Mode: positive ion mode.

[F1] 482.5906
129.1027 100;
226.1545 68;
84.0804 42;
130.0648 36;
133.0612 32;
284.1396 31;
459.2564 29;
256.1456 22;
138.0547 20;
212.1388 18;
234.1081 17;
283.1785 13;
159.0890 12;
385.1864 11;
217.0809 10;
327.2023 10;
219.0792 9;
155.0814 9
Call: Low-mass fragments fit 130.0648 C9H8N+, 129.1027 C6H13N2O+, 84.0804 C5H10N+. Commonly read as 130.0648 (indole methylene), 84.0804 (lysine or pipecolate immonium), though other structures fit. Observed at 1.0 min.

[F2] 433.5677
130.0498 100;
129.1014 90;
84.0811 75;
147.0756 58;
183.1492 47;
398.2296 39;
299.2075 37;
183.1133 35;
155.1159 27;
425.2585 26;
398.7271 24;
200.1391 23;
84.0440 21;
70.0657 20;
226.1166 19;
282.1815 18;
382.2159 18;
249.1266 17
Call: Low-mass fragments fit 147.0756 C5H11N2O3+, 130.0498 C5H8NO3+, 84.0811 C5H10N+, 84.0440 C4H6NO+, 70.0657 C4H8N+. Commonly read as 84.0811 (lysine or pipecolate immonium), 84.0440 (glutamate or glutamine fragment), 70.0657 (proline immonium), though other structures fit. Observed at 1.3 min.

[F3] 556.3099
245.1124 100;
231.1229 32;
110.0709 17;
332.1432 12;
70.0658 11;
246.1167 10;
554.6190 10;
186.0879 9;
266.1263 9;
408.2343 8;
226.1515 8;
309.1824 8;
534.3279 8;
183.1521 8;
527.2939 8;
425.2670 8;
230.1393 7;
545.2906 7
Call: Low-mass fragments fit 110.0709 C5H8N3+, 70.0658 C4H8N+. Commonly read as 110.0709 (histidine immonium), though other structures fit. Observed at 1.0 min.

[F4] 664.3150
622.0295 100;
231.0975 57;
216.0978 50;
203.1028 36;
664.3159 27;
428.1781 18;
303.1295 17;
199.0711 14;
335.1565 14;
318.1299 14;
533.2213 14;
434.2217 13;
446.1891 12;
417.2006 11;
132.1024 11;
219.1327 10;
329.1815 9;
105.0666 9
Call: C26H46N7O13+; most likely C26H45N7O13 as [M+H]+. No structure assigned. Likely class: Carboxylic acids and derivatives. (p = 0.93). Observed at 1.1 min.
Ranked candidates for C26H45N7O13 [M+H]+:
- CC(C)CC(NC(=O)C(CO)NC(=O)C(CCC(N)=O)NC(=O)C(CO)NC(=O)C(CCC(=O)O)NC(=O)C(N)C(C)O)C(=O)O (in silico) (13%)
- not listed (87%)
Annotated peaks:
- 105.0666: C3H9N2O2+
- 132.1024: C6H14NO2+
- 199.0711: C8H11N2O4+
- 219.1327: C9H19N2O4+
- 335.1565: C12H23N4O7+
- 417.2006: C19H31NO9+•
- 664.3159: C26H46N7O13+ precursor

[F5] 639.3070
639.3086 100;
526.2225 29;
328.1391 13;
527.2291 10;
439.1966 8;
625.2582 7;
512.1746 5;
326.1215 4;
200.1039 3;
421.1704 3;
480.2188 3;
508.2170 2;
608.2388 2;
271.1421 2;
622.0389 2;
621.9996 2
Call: C25H44N8NaO10+; most likely C25H44N8O10 as [M+Na]+. No structure assigned. This ion alone may not settle the call. (p = 0.88). Observed at 1.2 min.
Annotated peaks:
- 527.2291: C21H36N4NaO10+
- 639.3086: C25H44N8NaO10+ precursor

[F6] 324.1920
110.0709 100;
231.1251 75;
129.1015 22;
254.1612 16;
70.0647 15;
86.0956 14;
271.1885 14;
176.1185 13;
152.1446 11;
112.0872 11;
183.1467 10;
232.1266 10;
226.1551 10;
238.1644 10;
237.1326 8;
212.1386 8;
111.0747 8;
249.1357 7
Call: Low-mass fragments fit 110.0709 C5H8N3+, 86.0956 C5H12N+, 70.0647 C4H8N+. Commonly read as 110.0709 (histidine immonium), 70.0647 (proline immonium), though other structures fit. Ranked ion formulas (unconfirmed): C16H26N3O4+, score 0.28. Observed at 1.4 min.

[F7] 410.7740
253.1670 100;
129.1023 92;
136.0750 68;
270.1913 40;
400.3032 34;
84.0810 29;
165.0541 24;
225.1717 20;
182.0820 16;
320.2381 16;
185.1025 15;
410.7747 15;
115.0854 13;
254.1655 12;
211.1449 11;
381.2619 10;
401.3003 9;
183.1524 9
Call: Low-mass fragments fit 129.1023 C6H13N2O+, 84.0810 C5H10N+. Commonly read as 84.0810 (lysine or pipecolate immonium), though other structures fit. Observed at 1.0 min.

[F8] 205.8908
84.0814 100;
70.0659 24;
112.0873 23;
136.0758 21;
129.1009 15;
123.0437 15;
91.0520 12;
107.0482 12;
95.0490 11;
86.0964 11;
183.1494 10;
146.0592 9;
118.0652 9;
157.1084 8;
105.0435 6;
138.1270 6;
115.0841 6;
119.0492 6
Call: Unknown. Observed at 1.0 min.

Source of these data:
Source given for the study: food metagenome
Instrument: maXis
Extract: ethanol-water (19:1)
Setting: solid material, frozen
Material: Cheese_sheep_soft
Method: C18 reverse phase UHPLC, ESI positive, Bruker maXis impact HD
Project: GFOP - Food - Beverage - Data set 1
MassIVE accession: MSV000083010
